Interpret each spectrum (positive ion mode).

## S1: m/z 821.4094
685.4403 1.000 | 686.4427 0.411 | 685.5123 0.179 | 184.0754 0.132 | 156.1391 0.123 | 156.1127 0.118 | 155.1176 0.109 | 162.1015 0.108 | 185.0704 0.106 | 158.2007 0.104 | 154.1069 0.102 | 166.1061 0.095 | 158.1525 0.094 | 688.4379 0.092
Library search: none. No formula scored well. By mass alone: 156.1391 C9H18NO+. Retention time: 12.9 min.

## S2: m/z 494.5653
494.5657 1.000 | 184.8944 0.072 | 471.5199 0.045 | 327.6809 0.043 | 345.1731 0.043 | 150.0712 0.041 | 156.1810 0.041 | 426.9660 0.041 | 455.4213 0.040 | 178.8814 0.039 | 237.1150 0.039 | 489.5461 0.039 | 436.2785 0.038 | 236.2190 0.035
Tentative composition C34H72N+. This scan alone may not settle the call. Retention time: 13.0 min.

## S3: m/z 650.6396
264.2686 1.000 [C18H34N+] | 282.2769 0.226 [C18H36NO+] | 265.2732 0.147 | 252.2678 0.108 [C17H34N+] | 630.6266 0.089 | 95.0887 0.081 | 648.4398 0.074 | 632.6410 0.072 | 647.4339 0.072 | 158.0193 0.064 | 632.7199 0.064 | 350.7834 0.062 | 115.0324 0.061 | 616.5992 0.059 [C41H78NO2+ (loss of CH6O)]
Tentatively the lipid Cer 42:1;O2 (C42H83NO3, [M+H]+). (p = 0.58). Retention time: 13.1 min.

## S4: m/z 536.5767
536.5765 1.000 [C36H74NO+ precursor] | 264.2683 0.389 [C18H34N+] | 284.2933 0.130 [C18H38NO+] | 252.2713 0.071 | 282.2785 0.059 [C18H36NO+] | 265.2732 0.034 | 285.3004 0.033 | 286.3033 0.029 | 534.2396 0.028 | 107.0859 0.025 [C8H11+] | 239.2377 0.024 [C16H31O+] | 381.8113 0.023 | 85.1012 0.022 [C6H13+] | 200.1970 0.022
Tentative composition C36H74NO+. (p = 0.81). Retention time: 12.9 min.
Structure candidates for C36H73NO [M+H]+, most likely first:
- N-octadecyloctadecanamide, CCCCCCCCCCCCCCCCCCNC(=O)CCCCCCCCCCCCCCCCC 0.18
- 16-methyl-N-(16-methylheptadecyl)heptadecanamide, CC(C)CCCCCCCCCCCCCCCNC(=O)CCCCCCCCCCCCCCC(C)C 0.03
- other 0.79

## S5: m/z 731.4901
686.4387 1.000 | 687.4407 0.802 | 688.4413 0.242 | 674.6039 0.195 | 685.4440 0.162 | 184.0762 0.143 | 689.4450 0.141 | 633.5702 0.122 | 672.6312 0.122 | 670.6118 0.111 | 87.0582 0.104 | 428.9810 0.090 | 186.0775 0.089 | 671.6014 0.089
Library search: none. No formula scored well. Neutral losses: C3H6 to 689.4450, C2H6O to 685.4440. Retention time: 13.1 min.

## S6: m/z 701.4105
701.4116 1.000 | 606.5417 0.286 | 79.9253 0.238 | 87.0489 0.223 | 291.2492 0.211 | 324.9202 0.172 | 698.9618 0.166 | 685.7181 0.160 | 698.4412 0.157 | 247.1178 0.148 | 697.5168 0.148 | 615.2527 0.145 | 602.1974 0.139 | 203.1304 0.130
Tentative composition C42H63KO4P+. This ion alone may not settle the call. Some main peaks are unassigned, so the spectrum may be mixed. Retention time: 12.9 min.

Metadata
Source given for the study: Homo sapiens
Acquired on: maXis
Preparation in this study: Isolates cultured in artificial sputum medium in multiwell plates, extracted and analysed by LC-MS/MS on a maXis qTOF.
Medium: artificial sputum medium
Material: culture
Study: CF Strains ASM Media
Repository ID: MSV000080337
